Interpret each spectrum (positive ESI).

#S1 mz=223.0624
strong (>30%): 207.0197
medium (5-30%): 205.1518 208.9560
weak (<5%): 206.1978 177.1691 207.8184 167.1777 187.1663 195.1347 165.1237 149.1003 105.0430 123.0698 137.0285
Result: Reads as siloxane background ion. A better scan would help confirm this. Confidence 0.93. Elutes at 10.8 min.

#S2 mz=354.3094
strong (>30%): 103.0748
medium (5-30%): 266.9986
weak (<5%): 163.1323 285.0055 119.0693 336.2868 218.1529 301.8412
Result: Reads as siloxane background ion. A better scan would help confirm this. Confidence 0.93. Elutes at 11.0 min.

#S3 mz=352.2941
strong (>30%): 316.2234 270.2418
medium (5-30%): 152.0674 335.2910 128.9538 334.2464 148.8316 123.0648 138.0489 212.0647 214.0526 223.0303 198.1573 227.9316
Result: Best ion formula, uncertain: C20H38N3O2+. A better scan would help confirm this. Elutes at 10.9 min.

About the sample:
Source: Homo sapiens
Instrument: LTQ Orbitrap Velos
Preparation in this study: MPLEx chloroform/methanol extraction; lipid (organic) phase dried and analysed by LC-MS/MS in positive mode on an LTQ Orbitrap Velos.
Treatment: MERS-CoV delta16 mutant infection
Material: Calu-3 2B4 cells
Time: 3 hours
Method: lipidomics, positive mode
Project: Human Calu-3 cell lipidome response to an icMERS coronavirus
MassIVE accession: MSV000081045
